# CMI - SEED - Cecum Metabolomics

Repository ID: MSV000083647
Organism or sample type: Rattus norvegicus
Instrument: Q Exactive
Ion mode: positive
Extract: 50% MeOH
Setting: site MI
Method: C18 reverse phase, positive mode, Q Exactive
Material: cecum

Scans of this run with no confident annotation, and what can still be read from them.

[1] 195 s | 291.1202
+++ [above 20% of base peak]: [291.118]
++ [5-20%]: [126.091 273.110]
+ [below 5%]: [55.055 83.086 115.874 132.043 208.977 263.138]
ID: Mass differences fit H2O to 273.110. Low-mass fragments fit 126.091 C7H12NO+, 83.086 C6H11+, 55.055 C4H7+.

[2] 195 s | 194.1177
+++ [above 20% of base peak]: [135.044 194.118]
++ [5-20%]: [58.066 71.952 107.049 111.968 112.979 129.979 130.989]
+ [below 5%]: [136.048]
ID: Likely formula C11H16NO2 ([M]+, ion C11H16NO2+). Confidence 0.81.
Peaks:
- 58.066 = C3H8N+ loss of C8H8O2
- 107.049 = C7H7O+ loss of C4H9NO
- 135.044 = C8H7O2+ loss of C3H9N
- 194.118 = C11H16NO2+ (precursor)
Ranked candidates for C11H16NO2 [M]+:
- 48% (4-carboxyphenyl)methyl-trimethylazanium, C[N+](C)(C)Cc1ccc(C(=O)O)cc1
- 3% (3-carboxyphenyl)methyl-trimethylazanium, C[N+](C)(C)Cc1cccc(C(=O)O)c1
- 49% not listed

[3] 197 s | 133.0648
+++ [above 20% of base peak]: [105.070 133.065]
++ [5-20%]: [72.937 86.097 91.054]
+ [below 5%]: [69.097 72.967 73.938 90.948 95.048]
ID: Mass differences fit CO to 105.070, C2H2O to 91.054. Low-mass fragments fit 105.070 C8H9+, 91.054 C7H7+, 86.097 C5H12N+. Commonly read as 91.054 (benzyl or tropylium), 86.097 (leucine or isoleucine immonium), though other structures fit.

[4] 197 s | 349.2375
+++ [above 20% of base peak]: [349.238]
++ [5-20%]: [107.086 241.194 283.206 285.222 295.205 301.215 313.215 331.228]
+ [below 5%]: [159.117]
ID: [M+H]+ of C21H32O4; best candidate, uncertain: Alfadolone, CC12CC(=O)C3C(CCC4CC(O)CCC43C)C1CCC2C(=O)CO. Class: Steroids and steroid derivatives. Confidence 0.61.
Peaks:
- 107.086 = C8H11+
- 159.117 = C12H15+ loss of C9H18O4
- 241.194 = C18H25+ loss of C3H8O4
- 283.206 = C20H27O+ loss of CH6O3
- 285.222 = C20H29O+ loss of CH2O2 + H2O
- 295.205 = C21H27O+ loss of 3 H2O
- 313.215 = C21H29O2+ loss of 2 H2O
- 331.228 = C21H31O3+ loss of H2O
- 349.238 = C21H33O4+ (precursor)
Ranked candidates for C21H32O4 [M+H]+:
- 61% Alfadolone, CC12CC(=O)C3C(CCC4CC(O)CCC43C)C1CCC2C(=O)CO
- 7% CC(=O)C1(O)CCC2C3CCC4CC(O)CCC4(C)C3C(=O)CC21C
- 5% CC12CCCCC1CCC1C2C2CC3(C(O)O2)C(C(=O)CO)CCC13
- 4% CC12CCC(O)CC1CCC1C2C(=O)CC2(C)C1CCC(=O)C2(C)O
- 23% not listed

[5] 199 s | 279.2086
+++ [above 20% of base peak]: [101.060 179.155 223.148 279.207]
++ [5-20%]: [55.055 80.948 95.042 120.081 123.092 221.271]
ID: Low-mass fragments fit 123.092 C7H11N2+, 120.081 C8H10N+, 101.060 C5H9O2+. Commonly read as 120.081 (phenylalanine immonium), though other structures fit.

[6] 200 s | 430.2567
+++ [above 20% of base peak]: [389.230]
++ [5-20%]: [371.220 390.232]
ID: Tentative composition C23H37NNaO5+. This ion alone may not settle the call. Confidence 0.84.
Peaks:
- 371.220 = C21H32NaO4+ loss of C2H5NO
- 389.230 = C21H34NaO5+ loss of C2H3N

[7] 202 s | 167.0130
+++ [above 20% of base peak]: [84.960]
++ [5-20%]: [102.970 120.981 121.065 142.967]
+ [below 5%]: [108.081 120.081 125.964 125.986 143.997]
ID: Likely inorganic or metal-containing ion. Confidence 0.80.

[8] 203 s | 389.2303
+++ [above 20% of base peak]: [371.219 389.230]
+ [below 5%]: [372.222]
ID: [M+Na]+ of C21H34O5; best candidate, uncertain: Arbaprostil, CCCCCC(C)(O)C=CC1C(O)CC(=O)C1CC=CCCCC(=O)O. Class: Fatty Acyls. Confidence 0.65.
Peaks:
- 371.219 = C21H32NaO4+ loss of H2O
- 389.230 = C21H34NaO5+ (precursor)
Ranked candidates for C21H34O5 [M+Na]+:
- 65% Arbaprostil, CCCCCC(C)(O)C=CC1C(O)CC(=O)C1CC=CCCCC(=O)O
- 4% Prostaglandin E2 methyl ester, CCCCCC(O)C=CC1C(O)CC(=O)C1CC=CCCCC(=O)OC
- 3% CCCCCC(O)C=CC1C(CCCCCCC(=O)O)=C(C=O)CC1O
- 28% not listed

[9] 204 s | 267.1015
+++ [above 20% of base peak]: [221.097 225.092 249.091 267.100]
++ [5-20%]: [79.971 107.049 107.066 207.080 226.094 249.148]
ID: Mass differences fit H2O to 249.091, C2H2O to 225.092, CH2O2 to 221.097, C2H4O2 to 207.080. Low-mass fragments fit 107.049 C7H7O+.

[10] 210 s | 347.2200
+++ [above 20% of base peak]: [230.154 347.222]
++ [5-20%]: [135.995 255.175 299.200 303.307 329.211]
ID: Tentative composition C21H31O4+.

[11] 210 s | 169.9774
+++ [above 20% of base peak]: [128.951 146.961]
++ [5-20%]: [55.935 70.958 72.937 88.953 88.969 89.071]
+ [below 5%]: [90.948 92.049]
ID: Likely inorganic or metal-containing ion. Confidence 0.80.

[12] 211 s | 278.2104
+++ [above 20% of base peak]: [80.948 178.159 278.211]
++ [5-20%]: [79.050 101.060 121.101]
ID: Tentative composition C17H28NO2+. A better scan would help confirm this. Confidence 0.77.
Peaks:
- 101.060 = C5H9O2+ loss of C12H19N
- 121.101 = C9H13+ loss of C8H15NO2
- 178.159 = C12H20N+ loss of C5H8O2
- 278.211 = C17H28NO2+ (precursor)

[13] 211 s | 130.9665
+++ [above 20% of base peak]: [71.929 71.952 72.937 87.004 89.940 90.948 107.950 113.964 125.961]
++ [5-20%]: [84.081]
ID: Likely inorganic or metal-containing ion. Confidence 0.80.

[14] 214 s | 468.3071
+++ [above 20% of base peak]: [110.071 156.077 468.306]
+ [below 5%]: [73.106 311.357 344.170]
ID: Tentative composition C24H42N3O6+. Confidence 0.65.
Peaks:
- 110.071 = C5H8N3+
- 156.077 = C6H10N3O2+
- 468.306 = C24H42N3O6+ (precursor)

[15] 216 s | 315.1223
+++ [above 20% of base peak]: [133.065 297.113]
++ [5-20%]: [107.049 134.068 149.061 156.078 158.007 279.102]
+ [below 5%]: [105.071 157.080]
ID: Tentatively 6-Hydroxyenterolactone, O=C1OCC(Cc2cccc(O)c2)C1Cc1cc(O)ccc1O or a related isomer (C18H18O5, [M+H]+). Class: Furanoid lignans. Confidence 0.52.
Peaks:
- 105.071 = C8H9+
- 107.049 = C7H7O+
- 133.065 = C9H9O+ loss of C9H10O4
- 279.102 = C18H15O3+ loss of 2 H2O
Ranked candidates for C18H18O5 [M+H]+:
- 26% 5-Hydroxyenterolactone, O=C1OCC(Cc2cccc(O)c2)C1Cc1cc(O)cc(O)c1
- 10% 4'-Hydroxyenterolactone, O=C1OCC(Cc2ccc(O)c(O)c2)C1Cc1cccc(O)c1
- 8% 4-Hydroxyenterolactone, O=C1OCC(Cc2cccc(O)c2)C1Cc1ccc(O)c(O)c1
- 4% 6'-Hydroxyenterolactone, O=C1OCC(Cc2cc(O)ccc2O)C1Cc1cccc(O)c1
- 4% 6-Hydroxyenterolactone, O=C1OCC(Cc2cccc(O)c2)C1Cc1cc(O)ccc1O
- 48% not listed
